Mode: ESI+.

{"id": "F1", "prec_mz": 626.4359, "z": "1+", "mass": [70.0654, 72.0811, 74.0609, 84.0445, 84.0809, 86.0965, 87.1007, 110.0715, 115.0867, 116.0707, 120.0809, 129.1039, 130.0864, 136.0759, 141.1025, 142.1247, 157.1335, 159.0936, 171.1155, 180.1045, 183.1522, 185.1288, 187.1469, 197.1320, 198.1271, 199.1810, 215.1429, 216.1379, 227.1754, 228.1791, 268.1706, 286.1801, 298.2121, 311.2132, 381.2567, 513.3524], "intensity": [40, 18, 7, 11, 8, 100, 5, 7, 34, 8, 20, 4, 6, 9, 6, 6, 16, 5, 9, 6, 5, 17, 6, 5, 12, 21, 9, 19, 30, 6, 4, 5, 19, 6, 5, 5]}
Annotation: Ranked ion formulas (unconfirmed): C33H60N3O8+ (score 0.11, explains 100%). Low-mass fragments fit 120.0809 C8H10N+, 116.0707 C5H10NO2+, 115.0867 C5H11N2O+, 86.0965 C5H12N+, 84.0809 C5H10N+, 84.0445 C4H6NO+, 74.0609 C3H8NO+, 72.0811 C4H10N+, 70.0654 C4H8N+. RT 199 s.

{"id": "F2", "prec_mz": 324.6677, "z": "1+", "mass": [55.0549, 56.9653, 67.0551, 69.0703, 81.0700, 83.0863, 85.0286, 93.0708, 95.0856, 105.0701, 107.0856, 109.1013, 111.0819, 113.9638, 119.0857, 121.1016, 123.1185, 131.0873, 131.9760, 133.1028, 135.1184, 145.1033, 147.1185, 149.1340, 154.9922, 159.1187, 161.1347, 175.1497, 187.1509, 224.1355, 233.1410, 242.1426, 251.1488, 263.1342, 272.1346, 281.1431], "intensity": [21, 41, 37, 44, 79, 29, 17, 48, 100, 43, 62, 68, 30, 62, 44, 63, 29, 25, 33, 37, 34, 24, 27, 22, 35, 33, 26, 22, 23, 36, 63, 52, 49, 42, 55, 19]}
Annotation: Low-mass fragments fit 121.1016 C9H13+, 119.0857 C9H11+, 111.0819 C7H11O+, 109.1013 C8H13+, 107.0856 C8H11+, 105.0701 C8H9+, 95.0856 C7H11+, 93.0708 C7H9+, 85.0286 C4H5O2+, 83.0863 C6H11+, 81.0700 C6H9+, 69.0703 C5H9+, 67.0551 C5H7+, 55.0549 C4H7+. RT 267 s.

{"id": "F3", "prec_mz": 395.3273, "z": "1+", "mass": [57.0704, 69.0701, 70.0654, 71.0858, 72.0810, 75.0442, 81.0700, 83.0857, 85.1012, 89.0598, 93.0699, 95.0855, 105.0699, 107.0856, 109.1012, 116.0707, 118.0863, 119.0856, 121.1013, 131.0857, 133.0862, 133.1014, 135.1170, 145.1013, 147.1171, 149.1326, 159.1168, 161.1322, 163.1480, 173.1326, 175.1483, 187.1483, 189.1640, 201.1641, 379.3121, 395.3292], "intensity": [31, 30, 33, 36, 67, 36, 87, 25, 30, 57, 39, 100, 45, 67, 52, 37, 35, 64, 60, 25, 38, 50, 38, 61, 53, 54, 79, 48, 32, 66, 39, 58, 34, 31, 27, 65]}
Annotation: Low-mass fragments fit 149.1326 C11H17+, 147.1171 C11H15+, 145.1013 C11H13+, 135.1170 C10H15+, 133.1014 C10H13+, 131.0857 C10H11+, 121.1013 C9H13+, 119.0856 C9H11+, 118.0863 C5H12NO2+, 116.0707 C5H10NO2+, 109.1012 C8H13+, 107.0856 C8H11+, 105.0699 C8H9+, 93.0699 C7H9+, 89.0598 C4H9O2+, 85.1012 C6H13+, 83.0857 C6H11+, 81.0700 C6H9+, 75.0442 C3H7O2+, 72.0810 C4H10N+, 71.0858 C5H11+, 70.0654 C4H8N+, 69.0701 C5H9+, 57.0704 C4H9+. RT 309 s.

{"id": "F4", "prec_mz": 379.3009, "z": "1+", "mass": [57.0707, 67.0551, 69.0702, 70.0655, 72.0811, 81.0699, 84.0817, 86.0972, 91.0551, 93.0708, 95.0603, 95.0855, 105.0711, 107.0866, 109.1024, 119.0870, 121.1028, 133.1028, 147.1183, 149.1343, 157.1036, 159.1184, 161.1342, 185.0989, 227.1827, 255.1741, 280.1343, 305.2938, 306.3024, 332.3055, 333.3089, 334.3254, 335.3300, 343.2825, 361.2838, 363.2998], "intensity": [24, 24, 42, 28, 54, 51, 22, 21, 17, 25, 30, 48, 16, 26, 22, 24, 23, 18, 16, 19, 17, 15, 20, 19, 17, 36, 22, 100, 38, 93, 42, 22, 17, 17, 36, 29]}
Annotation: Precursor loses 2 H2O to 343.2825. Low-mass fragments fit 121.1028 C9H13+, 109.1024 C8H13+, 107.0866 C8H11+, 93.0708 C7H9+, 91.0551 C7H7+, 86.0972 C5H12N+, 84.0817 C5H10N+, 81.0699 C6H9+, 72.0811 C4H10N+, 70.0655 C4H8N+, 69.0702 C5H9+, 67.0551 C5H7+, 57.0707 C4H9+. RT 275 s.

{"id": "F5", "prec_mz": 307.2253, "z": "1+", "mass": [55.0547, 57.0704, 67.0546, 69.0702, 71.0858, 79.0544, 81.0700, 83.0856, 85.1012, 89.0597, 93.0699, 95.0855, 97.0648, 97.1012, 99.0805, 105.0700, 107.0856, 109.1013, 119.0858, 121.1014, 125.0962, 133.1012, 135.1169, 145.1014, 147.1171, 149.0962, 151.0986, 159.1168, 161.1325, 164.1094, 165.1276, 192.1384, 193.1253, 275.1999, 277.2162, 290.2113], "intensity": [24, 31, 41, 35, 63, 34, 58, 39, 37, 45, 51, 50, 25, 37, 40, 34, 94, 40, 40, 43, 43, 35, 31, 27, 35, 27, 50, 28, 26, 45, 34, 100, 25, 69, 25, 82], "ion": ["C4H7+", "C4H9+", "C5H7+", "C5H9+", "C5H11+", "C6H7+", "C6H9+", "C6H11+", "C6H13+", "", "C7H9+", "C7H11+", "C6H9O+", "C7H13+", "C6H11O+", "C8H9+", "C8H11+", "C8H13+", "C9H11+", "C9H13+", "C8H13O+", "C10H13+", "C10H15+", "C11H13+", "C11H15+", "C10H13O+", "", "C12H15+", "C12H17+", "", "C11H17O+", "", "", "C18H27O2+", "C18H29O2+", ""]}
Annotation: The ion is C19H31O3+. Estimated probability 1.00. RT 310 s.

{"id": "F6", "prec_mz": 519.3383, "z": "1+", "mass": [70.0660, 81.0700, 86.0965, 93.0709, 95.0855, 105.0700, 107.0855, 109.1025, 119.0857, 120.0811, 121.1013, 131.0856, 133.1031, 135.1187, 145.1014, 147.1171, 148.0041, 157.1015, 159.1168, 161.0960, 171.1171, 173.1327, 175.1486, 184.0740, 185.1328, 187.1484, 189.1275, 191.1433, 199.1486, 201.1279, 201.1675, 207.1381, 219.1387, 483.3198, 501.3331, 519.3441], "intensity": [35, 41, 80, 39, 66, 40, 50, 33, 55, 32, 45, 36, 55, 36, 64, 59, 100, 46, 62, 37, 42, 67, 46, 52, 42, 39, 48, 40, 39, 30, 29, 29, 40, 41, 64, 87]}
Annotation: Precursor loses 2 H2O to 483.3198. Low-mass fragments fit 157.1015 C12H13+, 147.1171 C11H15+, 145.1014 C11H13+, 131.0856 C10H11+, 121.1013 C9H13+, 120.0811 C8H10N+, 119.0857 C9H11+, 109.1025 C8H13+, 105.0700 C8H9+, 93.0709 C7H9+, 86.0965 C5H12N+, 81.0700 C6H9+, 70.0660 C4H8N+. RT 214 s.

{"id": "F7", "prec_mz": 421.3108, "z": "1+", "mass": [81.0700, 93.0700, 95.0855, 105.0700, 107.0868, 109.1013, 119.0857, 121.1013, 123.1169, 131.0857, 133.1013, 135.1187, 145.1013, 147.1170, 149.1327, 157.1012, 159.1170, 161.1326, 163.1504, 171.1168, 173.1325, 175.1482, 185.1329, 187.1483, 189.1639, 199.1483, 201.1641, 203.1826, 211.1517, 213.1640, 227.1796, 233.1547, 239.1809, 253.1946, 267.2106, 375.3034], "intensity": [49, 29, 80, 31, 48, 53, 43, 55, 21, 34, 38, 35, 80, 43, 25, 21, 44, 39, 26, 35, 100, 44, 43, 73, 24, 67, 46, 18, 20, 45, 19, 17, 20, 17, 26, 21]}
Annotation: Precursor loses CH2O2 to 375.3034. Low-mass fragments fit 161.1326 C12H17+, 159.1170 C12H15+, 149.1327 C11H17+, 147.1170 C11H15+, 145.1013 C11H13+, 133.1013 C10H13+, 131.0857 C10H11+, 123.1169 C9H15+, 121.1013 C9H13+, 119.0857 C9H11+, 109.1013 C8H13+, 107.0868 C8H11+, 105.0700 C8H9+, 95.0855 C7H11+, 93.0700 C7H9+, 81.0700 C6H9+. RT 265 s.

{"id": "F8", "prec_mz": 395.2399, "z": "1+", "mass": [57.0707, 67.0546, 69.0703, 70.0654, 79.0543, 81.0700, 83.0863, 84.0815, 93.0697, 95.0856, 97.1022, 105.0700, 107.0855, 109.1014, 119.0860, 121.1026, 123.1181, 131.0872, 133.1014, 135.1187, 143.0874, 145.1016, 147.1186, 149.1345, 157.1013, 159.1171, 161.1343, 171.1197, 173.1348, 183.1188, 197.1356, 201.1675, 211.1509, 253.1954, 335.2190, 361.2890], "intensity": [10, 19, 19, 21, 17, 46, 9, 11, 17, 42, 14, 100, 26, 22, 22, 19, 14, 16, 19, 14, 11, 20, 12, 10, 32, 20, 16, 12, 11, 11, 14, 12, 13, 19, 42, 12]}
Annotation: Precursor loses C2H4O2 to 335.2190. Low-mass fragments fit 159.1171 C12H15+, 157.1013 C12H13+, 145.1016 C11H13+, 133.1014 C10H13+, 123.1181 C9H15+, 121.1026 C9H13+, 119.0860 C9H11+, 109.1014 C8H13+, 105.0700 C8H9+, 97.1022 C7H13+, 95.0856 C7H11+, 84.0815 C5H10N+, 83.0863 C6H11+, 81.0700 C6H9+, 79.0543 C6H7+, 70.0654 C4H8N+, 69.0703 C5H9+, 67.0546 C5H7+, 57.0707 C4H9+. RT 265 s.

{"id": "F9", "prec_mz": 272.0368, "z": "1+", "mass": [55.0551, 69.0707, 81.0699, 83.0865, 93.0708, 95.0865, 105.0710, 107.0867, 109.1024, 119.0866, 121.1026, 129.9961, 133.1029, 144.0447, 145.0500, 145.1032, 147.1187, 148.0762, 159.1183, 167.0744, 173.1345, 182.0603, 194.0635, 195.0697, 198.0405, 223.1201, 226.0320, 227.0400, 228.0273, 228.0479, 229.0512, 244.0198, 244.0426, 245.0464, 255.2134, 272.0375], "intensity": [3, 7, 9, 8, 5, 8, 5, 6, 6, 5, 5, 20, 3, 91, 6, 7, 6, 8, 3, 4, 4, 11, 5, 3, 7, 5, 18, 4, 4, 100, 19, 3, 70, 8, 3, 87], "ion": ["", "", "", "", "", "", "", "", "", "", "", "C4H4NO2S+", "", "C9H6NO+", "", "", "", "", "", "", "", "C12H8NO+", "", "", "", "", "C13H8NOS+", "", "", "C13H10NOS+", "", "", "C13H10NO2S+", "", "", "C14H10NO3S+ (precursor)"]}
Annotation: Likely formula C14H9NO3S ([M+H]+, ion C14H10NO3S+). Estimated probability 0.87. RT 227 s.
Chance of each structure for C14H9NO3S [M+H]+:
- O=C(O)c1cc(-c2cccs2)nc2ccc(O)cc12 (in silico), p=0.05
- 5-(6-hydroxyquinolin-2-yl)thiophene-2-carboxylic acid, O=C(O)c1ccc(-c2ccc3cc(O)ccc3n2)s1, p=0.05
- not listed, p=0.90

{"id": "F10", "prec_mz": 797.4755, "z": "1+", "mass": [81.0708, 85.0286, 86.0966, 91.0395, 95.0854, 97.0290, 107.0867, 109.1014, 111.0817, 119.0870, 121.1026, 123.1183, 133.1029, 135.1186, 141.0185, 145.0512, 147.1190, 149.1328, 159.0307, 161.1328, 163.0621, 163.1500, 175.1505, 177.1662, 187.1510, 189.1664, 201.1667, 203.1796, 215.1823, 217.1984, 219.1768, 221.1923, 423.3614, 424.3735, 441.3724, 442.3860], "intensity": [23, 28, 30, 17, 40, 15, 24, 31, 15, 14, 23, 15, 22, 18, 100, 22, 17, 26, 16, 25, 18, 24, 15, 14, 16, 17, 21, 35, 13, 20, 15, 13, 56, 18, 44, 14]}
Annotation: Low-mass fragments fit 161.1328 C12H17+, 149.1328 C11H17+, 123.1183 C9H15+, 121.1026 C9H13+, 111.0817 C7H11O+, 109.1014 C8H13+, 107.0867 C8H11+, 86.0966 C5H12N+, 85.0286 C4H5O2+, 81.0708 C6H9+. RT 272 s.

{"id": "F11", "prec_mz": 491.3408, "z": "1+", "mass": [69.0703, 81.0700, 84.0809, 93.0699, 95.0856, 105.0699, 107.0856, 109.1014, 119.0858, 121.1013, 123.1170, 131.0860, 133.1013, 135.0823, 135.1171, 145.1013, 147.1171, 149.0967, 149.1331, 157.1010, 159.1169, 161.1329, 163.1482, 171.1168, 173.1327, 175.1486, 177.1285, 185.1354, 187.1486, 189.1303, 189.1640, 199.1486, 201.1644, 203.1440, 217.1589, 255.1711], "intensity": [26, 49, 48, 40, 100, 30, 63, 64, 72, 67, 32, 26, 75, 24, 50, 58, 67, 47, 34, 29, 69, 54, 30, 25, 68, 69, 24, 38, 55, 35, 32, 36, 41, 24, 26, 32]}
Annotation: Low-mass fragments fit 161.1329 C12H17+, 149.1331 C11H17+, 147.1171 C11H15+, 145.1013 C11H13+, 135.1171 C10H15+, 133.1013 C10H13+, 131.0860 C10H11+, 123.1170 C9H15+, 121.1013 C9H13+, 119.0858 C9H11+, 109.1014 C8H13+, 107.0856 C8H11+, 105.0699 C8H9+, 95.0856 C7H11+, 84.0809 C5H10N+, 81.0700 C6H9+, 69.0703 C5H9+. RT 251 s.

{"id": "F12", "prec_mz": 516.3683, "z": "1+", "mass": [81.0701, 86.0965, 93.0707, 95.0855, 107.0856, 109.1013, 119.0855, 121.1013, 126.0224, 131.0857, 133.1015, 135.1170, 145.1013, 147.1170, 149.1325, 159.1166, 161.1324, 163.1482, 166.0864, 171.1167, 173.1326, 175.1484, 185.1331, 187.1484, 189.1642, 199.1485, 201.1640, 227.1796, 233.1534, 273.1843, 337.2579, 383.2937, 393.1270, 439.3231, 457.3300, 462.2690], "intensity": [27, 17, 17, 47, 32, 26, 28, 30, 33, 17, 23, 18, 27, 28, 19, 28, 27, 21, 16, 22, 33, 33, 18, 49, 26, 23, 18, 28, 19, 17, 16, 17, 100, 19, 17, 24], "ion": ["C6H9+", "C5H12N+", "C7H9+", "C7H11+", "C8H11+", "C8H13+", "C9H11+", "C9H13+", "", "C10H11+", "C10H13+", "C10H15+", "C11H13+", "C11H15+", "C11H17+", "C12H15+", "C12H17+", "C12H19+", "C9H12NO2+", "C13H15+", "C13H17+", "C13H19+", "C14H17+", "C14H19+", "C14H21+", "C15H19+", "C15H21+", "C17H23+", "C15H21O2+", "C18H25O2+", "", "C26H39O2+", "", "C29H43O3+", "C29H45O4+", ""]}
Annotation: Best ion formula, uncertain: C31H50NO5+. Another ion of the same compound would help confirm this. Estimated probability 0.66. RT 264 s.

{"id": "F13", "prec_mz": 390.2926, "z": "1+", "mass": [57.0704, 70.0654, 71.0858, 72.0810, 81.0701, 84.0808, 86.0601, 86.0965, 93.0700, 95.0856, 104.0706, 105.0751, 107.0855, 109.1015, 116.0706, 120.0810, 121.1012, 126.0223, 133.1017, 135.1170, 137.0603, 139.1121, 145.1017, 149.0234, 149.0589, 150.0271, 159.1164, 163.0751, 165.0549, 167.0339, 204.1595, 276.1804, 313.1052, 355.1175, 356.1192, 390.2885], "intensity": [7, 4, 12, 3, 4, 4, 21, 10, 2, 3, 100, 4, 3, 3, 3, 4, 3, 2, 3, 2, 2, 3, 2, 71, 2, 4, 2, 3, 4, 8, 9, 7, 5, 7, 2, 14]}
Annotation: Low-mass fragments fit 104.0706 C4H10NO2+, 86.0965 C5H12N+, 86.0601 C4H8NO+, 71.0858 C5H11+, 57.0704 C4H9+. RT 199 s.

{"id": "F14", "prec_mz": 374.2896, "z": "1+", "mass": [67.0546, 69.0708, 70.0655, 81.0700, 83.0857, 84.0816, 86.0964, 88.0757, 93.0699, 95.0491, 95.0855, 105.0699, 107.0856, 109.0648, 109.1012, 119.0857, 121.0664, 121.1014, 123.1167, 133.1029, 135.0808, 135.1170, 137.0964, 139.1137, 145.1014, 147.1169, 151.1122, 159.1169, 188.1650, 234.0219, 235.0276, 280.0269, 303.2314, 310.0579, 355.2623, 374.2944], "intensity": [20, 20, 32, 52, 16, 21, 36, 100, 32, 29, 43, 17, 38, 25, 43, 22, 19, 32, 26, 21, 21, 26, 19, 16, 15, 23, 20, 24, 32, 67, 21, 51, 21, 26, 16, 21], "ion": ["C5H7+", "C5H9+", "", "C6H9+", "C6H11+", "", "", "", "C7H9+", "C6H7O+", "C7H11+", "C8H9+", "C8H11+", "C7H9O+", "C8H13+", "C9H11+", "C8H9O+", "C9H13+", "C9H15+", "", "C9H11O+", "C10H15+", "C9H13O+", "", "C11H13+", "C11H15+", "C10H15O+", "C12H15+", "C10H22NO2+", "", "", "", "C20H31O2+", "", "", "C20H40NO5+ (precursor)"]}
Annotation: Best ion formula, uncertain: C20H40NO5+. Another ion of the same compound would help confirm this. Estimated probability 0.52. RT 209 s.

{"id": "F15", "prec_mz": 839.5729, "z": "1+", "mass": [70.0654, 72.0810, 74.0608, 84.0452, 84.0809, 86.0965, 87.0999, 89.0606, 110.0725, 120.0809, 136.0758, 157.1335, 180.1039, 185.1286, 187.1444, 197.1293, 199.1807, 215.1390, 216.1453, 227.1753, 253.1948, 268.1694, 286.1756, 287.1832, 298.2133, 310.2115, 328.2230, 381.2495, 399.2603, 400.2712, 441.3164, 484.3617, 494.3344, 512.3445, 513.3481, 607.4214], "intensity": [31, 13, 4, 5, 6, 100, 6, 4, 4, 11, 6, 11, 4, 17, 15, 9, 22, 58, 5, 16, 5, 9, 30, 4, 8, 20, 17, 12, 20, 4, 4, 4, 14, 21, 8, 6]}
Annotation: Low-mass fragments fit 120.0809 C8H10N+, 86.0965 C5H12N+, 84.0809 C5H10N+, 84.0452 C4H6NO+, 72.0810 C4H10N+, 70.0654 C4H8N+. RT 206 s.

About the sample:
Organism: Mus musculus
Acquired on: Q-Exactive
Preparation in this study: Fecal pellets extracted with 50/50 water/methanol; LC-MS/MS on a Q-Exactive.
Sample: treatment: intermittent hypoxia (IHH); setting: In chamber; latitude and longitude as deposited: 32.84 N, 117.26 W; material: feces; cage: 2; dose: 8 weeks; time: collection 1; medium: high-fat diet; genotype: LDLR knockout; extract: 50/50 water/methanol
Study: Mouse Fecal Metabolites
Keywords: Mouse, Fecal, Feces
